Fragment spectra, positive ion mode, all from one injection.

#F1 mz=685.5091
>50%: m/z 503.3062 [C22H47O12+]
20-50%: m/z 133.0855 [C6H13O3+] / 177.1112 / 504.3091
5-20%: m/z 221.1382 [C10H21O5+] / 265.1642 [C12H25O6+] / 309.1897 [C14H29O7+] / 353.2159 [C16H33O8+] / 459.2785 [C20H43O11+] / 505.3127
<5%: m/z 105.0718 / 131.0705 / 175.0984 / 178.1135 / 179.1198 / 184.0700 / 219.1297 / 239.1483 / 267.1772 / 283.1733 / 327.2004 / 328.2074 / 397.2381 / 415.2490 / 460.2837 / 598.1291 / 685.5076 [C35H73O12+ precursor]
Call: Ion C35H73O12+, likely [M+H]+ of C35H72O12; structure open. Eluted at 6.9 min.
Ranked candidates for C35H72O12 [M+H]+: CCCCCCCCCCCCCOCCOCCOCCOCCOCCOCCOCCOCCOCCOCCOCCO, p=0.13 | CCCCCCCCCCCC(C)OCCOCCOCCOCCOCCOCCOCCOCCOCCOCCOCCO (in silico), p=0.08 | not listed, p=0.79

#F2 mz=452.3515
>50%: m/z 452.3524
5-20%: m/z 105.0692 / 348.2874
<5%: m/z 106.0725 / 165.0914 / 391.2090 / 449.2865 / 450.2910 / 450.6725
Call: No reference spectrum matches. Tentative formulas, best first: C30H46NO2+ (50% of fragment height). Low-mass fragments fit 105.0692 C8H9+. Eluted at 6.0 min.

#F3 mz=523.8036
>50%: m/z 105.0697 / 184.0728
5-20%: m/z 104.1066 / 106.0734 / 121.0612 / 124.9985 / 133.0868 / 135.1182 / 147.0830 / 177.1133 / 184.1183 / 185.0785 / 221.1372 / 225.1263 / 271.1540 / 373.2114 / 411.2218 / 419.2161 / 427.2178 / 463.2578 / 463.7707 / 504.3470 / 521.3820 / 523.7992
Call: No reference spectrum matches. No confident formula. Low-mass fragments fit 133.0868 C6H13O3+, 105.0697 C8H9+, 104.1066 C5H14NO+. Commonly read as 133.0868 (polyethylene glycol unit), 104.1066 (choline), though other structures fit. Eluted at 5.7 min.

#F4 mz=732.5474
>50%: m/z 732.5474 [C36H78NO13+ precursor]
20-50%: m/z 133.0862 [C6H13O3+]
5-20%: m/z 177.1115 / 547.3347 [C24H51O13+] / 548.3358
<5%: m/z 116.0667 / 120.0040 / 131.0715 / 175.0962 [C8H15O4+] / 184.0720 / 265.1656 [C12H25O6+] / 309.1944 / 353.2110 [C23H29O3+] / 380.3184 / 381.3250 / 388.2380 / 459.2884 / 712.5260 / 715.5242 [C36H75O13+ loss of NH3] / 716.5283 / 728.4583 / 729.4643 / 730.4689 / 730.5393
Call: Ion C36H78NO13+, likely [M+NH4]+ of C36H74O13; structure open. Eluted at 6.2 min.
Ranked candidates for C36H74O13 [M+NH4]+: CCCCCCCCCCCCOCCOCCOCCOCCOCCOCCOCCOCCOCCOCCOCCOCCO, p=0.23 | CCCCCCCCCCC(C)OCCOCCOCCOCCOCCOCCOCCOCCOCCOCCOCCOCCO (in silico), p=0.04 | not listed, p=0.73

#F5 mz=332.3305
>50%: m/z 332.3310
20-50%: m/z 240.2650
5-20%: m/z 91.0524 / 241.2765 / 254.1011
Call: Composition C23H42N+; not identified further. This scan alone may not settle the call. Eluted at 6.3 min.

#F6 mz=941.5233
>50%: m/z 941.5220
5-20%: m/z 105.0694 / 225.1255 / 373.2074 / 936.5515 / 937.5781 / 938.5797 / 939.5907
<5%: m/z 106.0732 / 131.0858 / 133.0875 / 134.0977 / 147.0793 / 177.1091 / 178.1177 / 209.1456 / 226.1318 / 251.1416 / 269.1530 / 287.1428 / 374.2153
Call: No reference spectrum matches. No confident formula. Low-mass fragments fit 131.0858 C10H11+, 105.0694 C8H9+. Eluted at 5.8 min.

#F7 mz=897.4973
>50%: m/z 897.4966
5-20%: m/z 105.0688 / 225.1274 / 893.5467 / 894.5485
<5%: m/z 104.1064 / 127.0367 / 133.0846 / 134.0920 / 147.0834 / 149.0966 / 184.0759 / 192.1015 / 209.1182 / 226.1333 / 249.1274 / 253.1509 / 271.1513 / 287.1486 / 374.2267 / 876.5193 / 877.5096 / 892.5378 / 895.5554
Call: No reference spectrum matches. No confident formula. Low-mass fragments fit 149.0966 C10H13O+, 104.1064 C5H14NO+. Commonly read as 104.1064 (choline), though other structures fit. Eluted at 5.7 min.

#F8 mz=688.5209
>50%: m/z 688.5212 [C34H74NO12+ precursor]
20-50%: m/z 503.3057 [C22H47O12+]
5-20%: m/z 133.0855 [C6H13O3+] / 177.1120 / 344.2787 [C19H38NO4+] / 504.3066 / 671.4915 [C34H71O12+ loss of NH3] / 685.4381
<5%: m/z 131.0759 / 134.0867 / 178.1141 / 221.1378 [C10H21O5+] / 251.2385 [C17H31O+] / 283.1725 / 309.1961 / 345.2791 [C23H37O2+] / 397.2439 / 413.2720 [C19H41O9+] / 416.2784 / 459.2804 [C20H43O11+] / 505.3024 / 506.3219 / 672.4970 / 684.4355 / 685.3793 / 686.4388
Call: Tentative composition C34H74NO12+. Eluted at 6.2 min.

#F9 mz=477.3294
>50%: m/z 477.3284 [C25H46N2NaO5+ precursor]
5-20%: m/z 105.0677 / 169.0592 [C5H10N2NaO3+] / 236.1491 [C10H22NO5+] / 374.3080 / 460.3053 [C25H43NNaO5+ loss of NH3] / 474.3522 / 474.3769 / 475.3842
<5%: m/z 184.0668
Call: Ion C25H46N2NaO5+, likely [M+Na]+ of C25H46N2O5; structure open. This ion alone may not settle the call. Eluted at 6.4 min.

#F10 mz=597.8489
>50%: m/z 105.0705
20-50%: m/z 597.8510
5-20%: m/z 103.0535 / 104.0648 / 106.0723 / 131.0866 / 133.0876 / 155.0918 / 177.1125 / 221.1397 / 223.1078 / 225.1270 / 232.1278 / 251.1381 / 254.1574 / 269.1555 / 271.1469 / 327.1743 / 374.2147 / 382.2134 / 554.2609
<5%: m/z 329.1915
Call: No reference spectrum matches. No confident formula. Low-mass fragments fit 105.0705 C8H9+, 103.0535 C8H7+. Eluted at 6.9 min.

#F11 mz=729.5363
>50%: m/z 547.3323 [C24H51O13+]
20-50%: m/z 133.0857 [C6H13O3+] / 177.1114
5-20%: m/z 221.1383 [C10H21O5+] / 265.1631 [C12H25O6+] / 309.1913 [C14H29O7+] / 397.2448 [C18H37O9+] / 548.3346 / 549.3355 / 729.5432 [C37H77O13+ precursor]
<5%: m/z 131.0690 / 175.0958 / 178.1161 / 222.1409 / 327.1984 / 353.2133 / 354.2171 / 371.2261 / 415.2519 / 459.2792 / 460.2765 / 503.3039 [C22H47O12+] / 504.3017
Call: Ion C37H77O13+, likely [M+H]+ of C37H76O13; structure open. Eluted at 6.8 min.
Ranked candidates for C37H76O13 [M+H]+: CCCCCCCCCCCC(C)OCCOCCOCCOCCOCCOCCOCCOCCOCCOCCOCCOCCO (in silico), p=0.12 | CCCCCCCCCCCCCOCCOCCOCCOCCOCCOCCOCCOCCOCCOCCOCCOCCO, p=0.08 | CCCCCCCC(CCCCC)OCCOCCOCCOCCOCCOCCOCCOCCOCCOCCOCCOCCO, p=0.04 | CCCCCCC(CCCCC)COCCOCCOCCOCCOCCOCCOCCOCCOCCOCCOCCOCCO, p=0.03 | not listed, p=0.73

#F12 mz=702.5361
>50%: m/z 702.5370 [C35H76NO12+ precursor]
20-50%: m/z 503.3075 [C22H47O12+]
5-20%: m/z 133.0863 [C6H13O3+] / 177.1121 / 504.3080
<5%: m/z 89.0597 / 131.0682 / 134.0886 / 146.9789 / 175.0938 / 178.1198 / 221.1399 / 239.1508 / 265.1663 / 283.1748 / 309.1905 / 353.2127 / 415.2444 / 416.2538 / 459.2870 / 485.2973 / 505.3139 / 666.3584 / 685.5096 [C35H73O12+ loss of NH3] / 686.5104 / 699.3599 / 700.4461 / 700.9843
Call: Ion C35H76NO12+, likely [M+NH4]+ of C35H72O12; structure open. Eluted at 6.9 min.
Ranked candidates for C35H72O12 [M+NH4]+: CCCCCCCCCCCC(C)OCCOCCOCCOCCOCCOCCOCCOCCOCCOCCOCCO (in silico), p=0.06 | CCCCCCCCCCCCCOCCOCCOCCOCCOCCOCCOCCOCCOCCOCCOCCO, p=0.05 | not listed, p=0.89

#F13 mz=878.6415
>50%: m/z 878.6402 [C43H92NO16+ precursor]
20-50%: m/z 133.0852 [C6H13O3+]
5-20%: m/z 177.1104 / 184.0735 [C9H12O4+•] / 679.4137 [C30H63O16+] / 680.4088 [C29H62NO16+]
<5%: m/z 115.0763 [C6H11O2+] / 131.0690 / 134.0893 / 175.0974 [C8H15O4+] / 178.1140 / 221.1357 / 353.2180 [C16H33O8+] / 861.5889 / 862.6204 / 875.4749 / 876.4686
Call: Tentative composition C43H92NO16+. Eluted at 6.7 min.

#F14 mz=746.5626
>50%: m/z 746.5626 [C37H80NO13+ precursor]
20-50%: m/z 547.3339 [C24H51O13+]
5-20%: m/z 133.0860 [C6H13O3+] / 177.1127 / 548.3350
<5%: m/z 89.0585 / 131.0705 [C6H11O3+] / 134.0887 / 175.0960 [C8H15O4+] / 184.0712 / 184.0997 / 221.1380 [C10H21O5+] / 241.1490 / 249.1410 / 397.2366 [C25H33O4+] / 441.2739 / 459.2787 [C20H43O11+] / 485.2937 / 503.2959 / 549.3367 / 729.5369 [C37H77O13+ loss of NH3] / 730.5336 [C36H76NO13+ loss of CH4] / 743.3859 / 744.3912 / 744.6274
Call: Ion C37H80NO13+, likely [M+NH4]+ of C37H76O13; structure open. Class: Organooxygen compounds. Eluted at 6.8 min.
Ranked candidates for C37H76O13 [M+NH4]+: CCCCCCCCCCCCCOCCOCCOCCOCCOCCOCCOCCOCCOCCOCCOCCOCCO, p=0.09 | CCCCCCCCCCCC(C)OCCOCCOCCOCCOCCOCCOCCOCCOCCOCCOCCOCCO (in silico), p=0.06 | not listed, p=0.85

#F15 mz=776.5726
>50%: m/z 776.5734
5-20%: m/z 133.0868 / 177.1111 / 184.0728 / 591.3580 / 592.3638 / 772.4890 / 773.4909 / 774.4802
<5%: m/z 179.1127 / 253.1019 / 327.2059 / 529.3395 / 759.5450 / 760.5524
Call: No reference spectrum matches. No confident formula. Mass differences fit NH3 to 759.5450. Low-mass fragments fit 133.0868 C6H13O3+. Commonly read as 133.0868 (polyethylene glycol unit), though other structures fit. Eluted at 6.2 min.

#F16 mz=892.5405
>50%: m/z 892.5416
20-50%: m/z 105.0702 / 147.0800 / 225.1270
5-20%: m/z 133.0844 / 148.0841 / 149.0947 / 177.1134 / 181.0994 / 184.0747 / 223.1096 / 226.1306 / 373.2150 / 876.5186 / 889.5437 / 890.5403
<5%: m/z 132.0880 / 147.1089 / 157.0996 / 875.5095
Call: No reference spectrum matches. No confident formula. Mass differences fit NH3 to 875.5095. Low-mass fragments fit 105.0702 C8H9+. Eluted at 5.7 min.

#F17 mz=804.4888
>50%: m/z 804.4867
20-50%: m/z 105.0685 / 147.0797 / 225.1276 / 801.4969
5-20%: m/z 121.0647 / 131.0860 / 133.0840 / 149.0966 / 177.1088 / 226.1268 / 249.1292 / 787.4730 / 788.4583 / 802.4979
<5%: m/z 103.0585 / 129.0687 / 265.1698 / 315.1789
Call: Tentative composition C44H70NO12+. This scan alone may not settle the call. Eluted at 5.7 min.

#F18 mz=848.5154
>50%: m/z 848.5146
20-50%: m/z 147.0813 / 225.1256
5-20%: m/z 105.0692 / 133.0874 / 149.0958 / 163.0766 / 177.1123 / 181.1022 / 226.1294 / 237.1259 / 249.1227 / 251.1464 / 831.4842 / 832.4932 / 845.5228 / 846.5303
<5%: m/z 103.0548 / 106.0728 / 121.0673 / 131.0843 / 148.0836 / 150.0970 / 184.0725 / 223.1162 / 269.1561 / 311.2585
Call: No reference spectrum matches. No confident formula. Mass differences fit NH3 to 831.4842. Low-mass fragments fit 105.0692 C8H9+, 103.0548 C8H7+. Eluted at 5.7 min.

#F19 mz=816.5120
>50%: m/z 816.5145 [C42H74NO14+ precursor]
5-20%: m/z 381.3173 [C27H41O+] / 590.4808 [C36H64NO5+] / 812.5395
Call: Tentative composition C42H74NO14+. Eluted at 6.1 min.

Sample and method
Organism or sample type: Cyanobacteria
Instrument: maXis
Data set: Cyanobacteria Plate 32 33 34
Tags: cyanobacterial extracts
